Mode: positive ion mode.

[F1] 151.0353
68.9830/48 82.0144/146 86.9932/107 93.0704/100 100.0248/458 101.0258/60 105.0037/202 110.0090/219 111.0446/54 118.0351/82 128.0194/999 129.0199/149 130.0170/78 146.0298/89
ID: Reads as magnesium adduct ion (MgC5H7N2O2+). It comes off at 2.5 min.

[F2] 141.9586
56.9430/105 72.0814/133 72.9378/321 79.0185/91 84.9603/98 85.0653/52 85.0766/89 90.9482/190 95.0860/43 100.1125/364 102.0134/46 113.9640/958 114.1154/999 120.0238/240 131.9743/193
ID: Likely inorganic or metal-containing ion. It comes off at 2.5 min.

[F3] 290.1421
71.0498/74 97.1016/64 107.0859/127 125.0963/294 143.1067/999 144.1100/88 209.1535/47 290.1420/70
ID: Candidate ion formulas, none certain: C13H24NO4S+ (71% of fragment height). The first would be C13H23NO4S as [M+H]+. Under C13H24NO4S+: main product ions: 209.1535 C13H21O2+, 143.1067 C8H15O2+, 125.0963 C8H13O+, 107.0859 C8H11+, 97.1016 C7H13+, 71.0498 C4H7O+. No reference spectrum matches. It comes off at 2.5 min.

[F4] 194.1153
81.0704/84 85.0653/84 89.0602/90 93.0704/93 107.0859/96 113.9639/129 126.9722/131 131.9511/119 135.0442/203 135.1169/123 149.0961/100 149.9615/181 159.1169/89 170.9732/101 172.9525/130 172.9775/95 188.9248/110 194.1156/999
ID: Small ions: 89.0602 C4H9O2+, 85.0653 C5H9O+, 81.0704 C6H9+. Often a marker: 89.0602 (polyethylene glycol unit); isomers are possible. Formula: undetermined. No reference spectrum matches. It comes off at 2.5 min.

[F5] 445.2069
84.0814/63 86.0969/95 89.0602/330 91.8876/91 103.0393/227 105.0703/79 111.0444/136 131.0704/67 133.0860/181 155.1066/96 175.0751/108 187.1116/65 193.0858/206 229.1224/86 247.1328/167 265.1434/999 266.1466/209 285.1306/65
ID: Likely dihydrophaseic acid 4-O-glucoside, CC(C=CC1(O)C2(C)COC1(C)CC(OC1OC(CO)C(O)C(O)C1O)C2)=CC(=O)O or a close isomer (C21H32O10, [M+H]+). It comes off at 2.5 min.
Candidates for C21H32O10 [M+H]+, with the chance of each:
- dihydrophaseic acid 4-O-glucoside, CC(C=CC1(O)C2(C)COC1(C)CC(OC1OC(CO)C(O)C(O)C1O)C2)=CC(=O)O 72%
- other 28%
Fragment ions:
- 89.0602: C4H9O2+
- 103.0393: C4H7O3+
- 105.0703: C8H9+
- 111.0444: C6H7O2+
- 131.0704: C6H11O3+
- 133.0860: C6H13O3+
- 155.1066: C9H15O2+
- 175.0751: C11H11O2+
- 187.1116: C13H15O+
- 193.0858: C11H13O3+
- 229.1224: C15H17O2+
- 247.1328: C15H19O3+
- 265.1434: C15H21O4+

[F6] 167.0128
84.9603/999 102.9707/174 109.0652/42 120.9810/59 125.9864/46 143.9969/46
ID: Likely inorganic or metal-containing ion. It comes off at 2.5 min.

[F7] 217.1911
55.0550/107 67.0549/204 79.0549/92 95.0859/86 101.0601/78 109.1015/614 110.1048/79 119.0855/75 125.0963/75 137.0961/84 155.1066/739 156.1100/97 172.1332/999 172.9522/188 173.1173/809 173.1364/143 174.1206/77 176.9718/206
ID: Best ion formula, uncertain: C11H25N2O2+. Another ion of the same compound would help confirm this. Much of the strong signal is not assigned to this ion. It comes off at 2.5 min.

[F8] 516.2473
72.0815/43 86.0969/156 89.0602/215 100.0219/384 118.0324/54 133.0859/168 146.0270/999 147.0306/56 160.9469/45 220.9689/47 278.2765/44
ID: Small ions: 133.0859 C6H13O3+, 89.0602 C4H9O2+, 86.0969 C5H12N+. Often a marker: 133.0859 (polyethylene glycol unit), 89.0602 (polyethylene glycol unit), 86.0969 (leucine or isoleucine immonium); isomers are possible. Formula: undetermined. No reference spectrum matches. It comes off at 2.5 min.

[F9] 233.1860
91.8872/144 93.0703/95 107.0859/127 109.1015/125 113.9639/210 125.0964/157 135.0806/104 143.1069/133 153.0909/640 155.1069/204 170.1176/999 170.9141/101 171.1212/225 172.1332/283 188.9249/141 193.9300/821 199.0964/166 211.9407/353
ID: Best ion formula, uncertain: C11H25N2O3+. Another ion of the same compound would help confirm this. Much of the strong signal is not assigned to this ion. It comes off at 2.5 min.

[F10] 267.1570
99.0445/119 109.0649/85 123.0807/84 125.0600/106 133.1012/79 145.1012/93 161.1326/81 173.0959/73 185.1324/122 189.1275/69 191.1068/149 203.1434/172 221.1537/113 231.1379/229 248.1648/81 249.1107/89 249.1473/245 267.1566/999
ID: C13H24NaO4+; most likely C13H24O4 as [M+Na]+. No structure assigned. This scan alone may not settle the call. It comes off at 2.6 min.
Fragment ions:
- 99.0445: C5H7O2+
- 109.0649: C7H9O+
- 123.0807: C8H11O+
- 125.0600: C7H9O2+
- 133.1012: C10H13+
- 145.1012: C11H13+
- 161.1326: C12H17+
- 189.1275: C13H17O+
- 249.1473: C13H22NaO3+
- 267.1566: C13H24NaO4+ precursor

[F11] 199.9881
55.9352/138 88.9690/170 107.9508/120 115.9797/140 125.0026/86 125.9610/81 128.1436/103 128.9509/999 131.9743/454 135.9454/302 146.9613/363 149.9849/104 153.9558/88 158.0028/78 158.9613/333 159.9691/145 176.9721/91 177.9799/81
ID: Likely inorganic or metal-containing ion. It comes off at 2.6 min.

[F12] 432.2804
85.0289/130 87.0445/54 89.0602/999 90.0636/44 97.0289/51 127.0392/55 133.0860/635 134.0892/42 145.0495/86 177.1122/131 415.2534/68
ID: [M+NH4]+ of C18H38O10, probably Nonaethylene glycol, OCCOCCOCCOCCOCCOCCOCCOCCOCCO. It comes off at 2.5 min.
Candidates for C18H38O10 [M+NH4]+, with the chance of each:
- Nonaethylene glycol, OCCOCCOCCOCCOCCOCCOCCOCCOCCO 85%
- other 15%
Fragment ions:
- 85.0289: C4H5O2+
- 87.0445: C4H7O2+
- 89.0602: C4H9O2+ from *CCOCCO
- 97.0289: C5H5O2+
- 127.0392: C6H7O3+
- 133.0860: C6H13O3+ from *CCOCCOCCO
- 145.0495: C6H9O4+
- 177.1122: C8H17O4+ from *CCOCCOCCOCCO

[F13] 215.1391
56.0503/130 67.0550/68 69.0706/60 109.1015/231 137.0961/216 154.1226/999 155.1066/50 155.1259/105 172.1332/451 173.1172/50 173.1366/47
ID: [M+H]+ of C10H18N2O3, probably Dethiobiotin, CC1NC(=O)NC1CCCCCC(=O)O. It comes off at 2.6 min.
Candidates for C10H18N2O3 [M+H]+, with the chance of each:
- Dethiobiotin, CC1NC(=O)NC1CCCCCC(=O)O 78%
- other 22%
Fragment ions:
- 56.0503: C3H6N+
- 67.0550: C5H7+
- 69.0706: C5H9+
- 109.1015: C8H13+
- 137.0961: C9H13O+
- 154.1226: C9H16NO+
- 155.1066: C9H15O2+
- 172.1332: C9H18NO2+
- 173.1172: C9H17O3+

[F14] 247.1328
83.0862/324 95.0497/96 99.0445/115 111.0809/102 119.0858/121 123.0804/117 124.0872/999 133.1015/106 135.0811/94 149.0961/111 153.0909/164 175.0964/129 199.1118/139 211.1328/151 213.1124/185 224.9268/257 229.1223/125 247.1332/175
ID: Best ion formula, uncertain: C15H19O3+. It comes off at 2.5 min.

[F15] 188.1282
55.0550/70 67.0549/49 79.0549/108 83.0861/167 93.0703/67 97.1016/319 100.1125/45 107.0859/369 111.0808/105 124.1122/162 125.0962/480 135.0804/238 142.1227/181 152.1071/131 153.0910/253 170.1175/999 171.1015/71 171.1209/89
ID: Tentatively 9-amino-9-oxononanoic acid, NC(=O)CCCCCCCC(=O)O (C9H17NO3, [M+H]+). Likely class: Fatty Acyls. It comes off at 2.5 min.
Candidates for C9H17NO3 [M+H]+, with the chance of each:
- 9-amino-9-oxononanoic acid, NC(=O)CCCCCCCC(=O)O 52%
- 8-amino-7-oxononanoic acid, CC(N)C(=O)CCCCCC(=O)O 7%
- 8-amino-2-methyl-8-oxooctanoic acid, CC(CCCCCC(N)=O)C(=O)O 5%
- other 36%
Fragment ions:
- 55.0550: C4H7+
- 67.0549: C5H7+
- 79.0549: C6H7+
- 83.0861: C6H11+
- 93.0703: C7H9+
- 97.1016: C7H13+
- 100.1125: C6H14N+
- 107.0859: C8H11+
- 111.0808: C7H11O+
- 124.1122: C8H14N+
- 125.0962: C8H13O+
- 135.0804: C9H11O+
- 142.1227: C8H16NO+
- 152.1071: C9H14NO+
- 153.0910: C9H13O2+
- 170.1175: C9H16NO2+
- 171.1015: C9H15O3+

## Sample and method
Organism or sample type: Homo sapiens
MS platform: Q Exactive
Study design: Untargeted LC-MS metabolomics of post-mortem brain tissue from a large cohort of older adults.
This injection: material: brain tissue
Data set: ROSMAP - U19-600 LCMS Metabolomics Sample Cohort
Keywords: brain
